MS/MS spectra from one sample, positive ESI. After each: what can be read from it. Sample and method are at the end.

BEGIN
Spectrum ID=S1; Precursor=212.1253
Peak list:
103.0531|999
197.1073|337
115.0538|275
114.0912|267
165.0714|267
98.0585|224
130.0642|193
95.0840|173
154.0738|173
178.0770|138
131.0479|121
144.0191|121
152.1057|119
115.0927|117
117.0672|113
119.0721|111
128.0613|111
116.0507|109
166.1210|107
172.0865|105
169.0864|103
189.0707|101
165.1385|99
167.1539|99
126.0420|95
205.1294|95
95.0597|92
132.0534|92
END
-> Ion formula probably C11H18NO3+. Possibly formed in the source. Retention time: 5.4 min.
Peaks:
- 169.0864 C9H13O3+
- 166.1210 C10H16NO+
- 152.1057 C9H14NO+
- 131.0479 C9H7O+
- 130.0642 C9H8N+
- 116.0507 C8H6N+
- 115.0538 C9H7+
- 114.0912 C6H12NO+
- 103.0531 C8H7+
- 98.0585 C5H8NO+
- 95.0840 C7H11+

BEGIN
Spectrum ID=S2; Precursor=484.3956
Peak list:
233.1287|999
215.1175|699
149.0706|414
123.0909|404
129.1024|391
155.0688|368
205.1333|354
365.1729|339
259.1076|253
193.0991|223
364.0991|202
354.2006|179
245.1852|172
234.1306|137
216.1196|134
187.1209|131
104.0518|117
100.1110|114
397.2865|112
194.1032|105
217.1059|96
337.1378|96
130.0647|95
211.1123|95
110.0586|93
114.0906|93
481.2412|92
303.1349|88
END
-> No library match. No confident formula. Low-mass fragments fit 100.1110 C6H14N+. Retention time: 5.2 min.

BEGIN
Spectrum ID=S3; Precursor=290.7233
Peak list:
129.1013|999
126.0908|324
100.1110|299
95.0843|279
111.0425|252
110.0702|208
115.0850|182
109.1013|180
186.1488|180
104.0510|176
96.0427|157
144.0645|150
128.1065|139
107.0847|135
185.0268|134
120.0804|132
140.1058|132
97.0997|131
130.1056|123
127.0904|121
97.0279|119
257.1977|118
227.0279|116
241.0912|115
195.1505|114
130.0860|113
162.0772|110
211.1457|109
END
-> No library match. No confident formula. Retention time: 5.5 min.

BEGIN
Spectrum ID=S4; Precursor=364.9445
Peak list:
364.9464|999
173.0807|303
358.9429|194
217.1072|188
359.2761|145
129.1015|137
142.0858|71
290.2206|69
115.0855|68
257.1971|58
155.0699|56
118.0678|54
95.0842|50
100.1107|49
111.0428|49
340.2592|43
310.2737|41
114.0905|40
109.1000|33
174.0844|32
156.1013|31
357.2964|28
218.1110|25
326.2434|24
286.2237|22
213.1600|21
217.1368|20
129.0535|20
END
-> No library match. No confident formula. Low-mass fragments fit 115.0855 C5H11N2O+, 100.1107 C6H14N+. Retention time: 5.6 min.

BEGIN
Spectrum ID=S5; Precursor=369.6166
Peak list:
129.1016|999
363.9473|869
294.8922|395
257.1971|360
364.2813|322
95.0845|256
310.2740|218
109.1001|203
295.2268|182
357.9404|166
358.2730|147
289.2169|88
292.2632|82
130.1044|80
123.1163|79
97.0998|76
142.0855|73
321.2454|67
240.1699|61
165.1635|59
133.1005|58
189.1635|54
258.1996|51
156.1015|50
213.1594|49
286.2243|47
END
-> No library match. No confident formula. Low-mass fragments fit 165.1635 C12H21+, 97.0998 C7H13+. Retention time: 5.5 min.

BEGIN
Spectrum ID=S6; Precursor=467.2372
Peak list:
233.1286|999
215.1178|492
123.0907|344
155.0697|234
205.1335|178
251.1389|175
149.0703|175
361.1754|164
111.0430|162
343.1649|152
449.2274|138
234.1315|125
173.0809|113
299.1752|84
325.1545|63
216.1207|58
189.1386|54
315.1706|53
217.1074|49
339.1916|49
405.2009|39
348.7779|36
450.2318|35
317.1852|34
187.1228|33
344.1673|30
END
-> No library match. No confident formula. Mass differences fit H2O to 449.2274. Retention time: 5.5 min.

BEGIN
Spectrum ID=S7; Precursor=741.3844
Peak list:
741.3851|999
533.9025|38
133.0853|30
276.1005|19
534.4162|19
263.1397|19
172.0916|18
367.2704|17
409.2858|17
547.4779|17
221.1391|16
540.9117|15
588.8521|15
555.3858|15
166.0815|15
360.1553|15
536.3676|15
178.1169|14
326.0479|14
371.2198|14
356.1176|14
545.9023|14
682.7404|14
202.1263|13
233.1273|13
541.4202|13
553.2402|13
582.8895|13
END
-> Ion formula probably C36H53N8O9+. This scan alone may not settle the call. Retention time: 5.3 min.
Peaks:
- 741.3851 C36H53N8O9+ precursor
- 534.4162 C33H52N5O+
- 233.1273 C13H17N2O2+
- 178.1169 C6H16N3O3+
Chance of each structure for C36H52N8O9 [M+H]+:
- CCC(C)C(NC(=O)C1CCCN1C(=O)CNC(=O)C1CCCN1C(=O)C(N)Cc1ccccc1)C(=O)N1CCCC1C(=O)NC(CC(N)=O)C(=O)O (0.43)
- other (0.57)

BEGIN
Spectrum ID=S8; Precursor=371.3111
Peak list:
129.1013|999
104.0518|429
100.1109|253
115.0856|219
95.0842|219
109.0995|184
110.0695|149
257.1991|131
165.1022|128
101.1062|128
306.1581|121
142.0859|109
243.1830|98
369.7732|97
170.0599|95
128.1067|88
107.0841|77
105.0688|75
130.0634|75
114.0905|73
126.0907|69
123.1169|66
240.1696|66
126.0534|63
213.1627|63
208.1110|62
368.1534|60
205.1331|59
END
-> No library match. No confident formula. Low-mass fragments fit 123.1169 C9H15+, 115.0856 C5H11N2O+, 101.1062 C5H13N2+, 100.1109 C6H14N+. Retention time: 5.5 min.

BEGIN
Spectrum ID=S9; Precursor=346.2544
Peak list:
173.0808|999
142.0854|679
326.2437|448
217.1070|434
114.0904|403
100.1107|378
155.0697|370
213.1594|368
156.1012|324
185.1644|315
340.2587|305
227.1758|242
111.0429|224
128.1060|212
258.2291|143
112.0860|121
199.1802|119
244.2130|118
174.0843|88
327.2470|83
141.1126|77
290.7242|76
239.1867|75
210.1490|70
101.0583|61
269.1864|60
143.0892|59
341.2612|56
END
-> Ion formula probably C18H36NO5+. Retention time: 5.6 min.
Peaks:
- 227.1758 C17H23+
- 217.1070 C10H17O5+
- 173.0808 C8H13O4+
- 156.1012 C8H14NO2+
- 155.0697 C8H11O3+
- 142.0854 C7H12NO2+
- 128.1060 C7H14NO+
- 114.0904 C6H12NO+
- 111.0429 C6H7O2+
- 101.0583 C5H9O2+
- 100.1107 C6H14N+

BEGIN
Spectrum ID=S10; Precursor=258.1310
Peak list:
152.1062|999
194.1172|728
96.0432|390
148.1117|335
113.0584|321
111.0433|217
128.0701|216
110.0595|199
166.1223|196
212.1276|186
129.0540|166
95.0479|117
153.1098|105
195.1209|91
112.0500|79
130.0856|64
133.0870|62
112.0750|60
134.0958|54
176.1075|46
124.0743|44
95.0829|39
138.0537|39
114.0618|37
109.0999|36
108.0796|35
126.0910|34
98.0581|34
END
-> Likely formula C12H19NO5 ([M+H]+, ion C12H20NO5+). Retention time: 5.4 min.
Peaks:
- 212.1276 C11H18NO3+
- 194.1172 C11H16NO2+
- 176.1075 C11H14NO+
- 166.1223 C10H16NO+
- 152.1062 C9H14NO+
- 148.1117 C10H14N+
- 134.0958 C9H12N+
- 130.0856 C6H12NO2+
- 129.0540 C6H9O3+
- 128.0701 C6H10NO2+
- 124.0743 C7H10NO+
- 113.0584 C6H9O2+
- 112.0750 C6H10NO+
- 111.0433 C6H7O2+
- 110.0595 C6H8NO+
- 96.0432 C5H6NO+
- 95.0479 C6H7O+

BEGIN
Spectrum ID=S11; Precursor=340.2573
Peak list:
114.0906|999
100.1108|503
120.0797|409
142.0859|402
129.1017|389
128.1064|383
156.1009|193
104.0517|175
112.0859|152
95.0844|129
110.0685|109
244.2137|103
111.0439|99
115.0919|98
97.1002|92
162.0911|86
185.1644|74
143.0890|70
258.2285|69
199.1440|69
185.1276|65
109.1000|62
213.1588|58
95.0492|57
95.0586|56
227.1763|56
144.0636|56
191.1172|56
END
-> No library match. Tentative formulas, best first: C18H34N3O3+ (score 0.23, explains 85%). Low-mass fragments fit 100.1108 C6H14N+, 97.1002 C7H13+. Retention time: 5.6 min.

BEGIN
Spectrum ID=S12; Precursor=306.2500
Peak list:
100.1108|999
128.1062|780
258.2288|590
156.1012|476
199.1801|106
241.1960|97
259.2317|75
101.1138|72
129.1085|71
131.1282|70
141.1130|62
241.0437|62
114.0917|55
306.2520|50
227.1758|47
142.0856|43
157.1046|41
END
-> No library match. No confident formula. Low-mass fragments fit 131.1282 C5H15N4+, 100.1108 C6H14N+. Retention time: 5.4 min.

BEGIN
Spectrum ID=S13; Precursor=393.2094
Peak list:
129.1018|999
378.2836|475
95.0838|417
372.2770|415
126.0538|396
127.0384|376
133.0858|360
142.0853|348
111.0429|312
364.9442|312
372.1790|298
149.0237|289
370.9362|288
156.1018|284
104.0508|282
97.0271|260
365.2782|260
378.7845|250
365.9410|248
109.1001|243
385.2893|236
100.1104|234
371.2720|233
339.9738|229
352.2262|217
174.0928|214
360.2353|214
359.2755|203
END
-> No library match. No confident formula. Low-mass fragments fit 100.1104 C6H14N+. Retention time: 5.4 min.

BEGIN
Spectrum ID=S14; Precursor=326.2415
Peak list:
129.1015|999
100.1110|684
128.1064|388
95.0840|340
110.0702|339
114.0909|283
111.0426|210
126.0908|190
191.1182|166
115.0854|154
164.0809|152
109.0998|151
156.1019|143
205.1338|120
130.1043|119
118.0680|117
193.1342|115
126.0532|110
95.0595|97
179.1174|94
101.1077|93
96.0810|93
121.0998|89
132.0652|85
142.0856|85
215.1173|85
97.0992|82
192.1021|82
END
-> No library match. Tentative formulas, best first: C17H32N3O3+ (score 0.30, explains 85%). Low-mass fragments fit 115.0854 C5H11N2O+, 101.1077 C5H13N2+, 100.1110 C6H14N+, 97.0992 C7H13+, 96.0810 C6H10N+. Retention time: 5.5 min.

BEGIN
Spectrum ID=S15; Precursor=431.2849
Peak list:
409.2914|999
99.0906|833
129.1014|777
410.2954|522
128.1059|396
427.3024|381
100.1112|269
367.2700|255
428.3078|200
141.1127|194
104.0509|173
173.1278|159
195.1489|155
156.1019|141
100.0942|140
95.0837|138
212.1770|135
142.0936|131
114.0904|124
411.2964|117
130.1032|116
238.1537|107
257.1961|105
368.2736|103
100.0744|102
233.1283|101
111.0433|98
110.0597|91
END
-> Likely formula C20H38N4O6 ([M+H]+, ion C20H39N4O6+). This scan alone may not settle the call. Retention time: 5.4 min.
Peaks:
- 367.2700 C19H35N4O3+
- 257.1961 C12H25N4O2+
- 238.1537 C12H20N3O2+
- 233.1283 C13H17N2O2+
- 195.1489 C11H19N2O+
- 173.1278 C8H17N2O2+
- 156.1019 C8H14NO2+
- 141.1127 C6H13N4+
- 129.1014 C6H13N2O+
- 128.1059 C7H14NO+
- 114.0904 C6H12NO+
- 111.0433 C6H7O2+
- 110.0597 C6H8NO+
- 100.1112 C6H14N+
- 100.0744 C5H10NO+
- 99.0906 C5H11N2+
- 95.0837 C7H11+
Chance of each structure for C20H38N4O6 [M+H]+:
- CC(C)CC(NC(=O)C(NC(=O)C(NC(=O)C(N)C(C)O)C(C)C)C(C)C)C(=O)O (in silico) (0.07)
- CCC(C)C(NC(=O)C(NC(=O)C(NC(=O)C(N)C(C)O)C(C)C)C(C)C)C(=O)O (in silico) (0.06)
- other (0.87)

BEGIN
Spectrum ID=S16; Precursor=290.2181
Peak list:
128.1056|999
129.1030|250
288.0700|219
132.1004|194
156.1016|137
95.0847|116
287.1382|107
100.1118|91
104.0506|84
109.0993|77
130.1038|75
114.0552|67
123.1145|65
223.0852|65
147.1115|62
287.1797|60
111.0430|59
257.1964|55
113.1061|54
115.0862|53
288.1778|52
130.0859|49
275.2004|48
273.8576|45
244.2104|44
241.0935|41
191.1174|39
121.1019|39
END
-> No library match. Tentative formulas, best first: C17H28N3O+ (score 0.14, explains 54%). Low-mass fragments fit 115.0862 C5H11N2O+, 113.1061 C6H13N2+, 100.1118 C6H14N+. Retention time: 5.7 min.

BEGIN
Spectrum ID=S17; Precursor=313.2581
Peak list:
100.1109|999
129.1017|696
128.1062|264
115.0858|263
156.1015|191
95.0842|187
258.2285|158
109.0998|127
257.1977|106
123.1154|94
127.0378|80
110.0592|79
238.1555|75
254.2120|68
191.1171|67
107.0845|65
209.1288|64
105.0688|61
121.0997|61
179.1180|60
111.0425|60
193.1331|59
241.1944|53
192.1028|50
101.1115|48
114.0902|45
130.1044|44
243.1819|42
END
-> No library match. Tentative formulas, best first: C16H33N4O2+ (score 0.19, explains 87%). Mass differences fit C4H8 to 257.1977. Low-mass fragments fit 115.0858 C5H11N2O+, 100.1109 C6H14N+. Retention time: 5.6 min.

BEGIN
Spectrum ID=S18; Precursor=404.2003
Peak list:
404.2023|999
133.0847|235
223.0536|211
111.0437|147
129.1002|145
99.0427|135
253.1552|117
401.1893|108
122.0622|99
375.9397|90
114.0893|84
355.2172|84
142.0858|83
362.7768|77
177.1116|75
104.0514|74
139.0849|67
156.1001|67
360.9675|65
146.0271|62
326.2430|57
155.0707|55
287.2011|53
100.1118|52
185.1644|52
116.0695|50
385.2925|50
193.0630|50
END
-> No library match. No confident formula. Low-mass fragments fit 116.0695 C5H10NO2+, 100.1118 C6H14N+. Retention time: 5.4 min.

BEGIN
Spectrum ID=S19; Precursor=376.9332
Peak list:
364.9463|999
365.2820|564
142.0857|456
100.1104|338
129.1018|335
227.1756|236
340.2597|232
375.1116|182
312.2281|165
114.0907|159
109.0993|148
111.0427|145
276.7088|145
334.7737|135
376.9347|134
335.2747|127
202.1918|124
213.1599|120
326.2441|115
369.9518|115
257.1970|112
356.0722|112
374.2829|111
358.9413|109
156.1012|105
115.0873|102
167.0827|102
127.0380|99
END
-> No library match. No confident formula. Low-mass fragments fit 115.0873 C5H11N2O+, 100.1104 C6H14N+. Retention time: 5.6 min.

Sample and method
Source: Photorhabdus or Xenorhabdus
Mass spectrometer: impact
Preparation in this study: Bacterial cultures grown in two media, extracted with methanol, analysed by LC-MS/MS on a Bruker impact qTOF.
Extract: methanol
Material: bacterial culture extract
Method: Bruker impact qTOF LC-MS/MS
Study: PhotoXeno Thai screen
Keywords: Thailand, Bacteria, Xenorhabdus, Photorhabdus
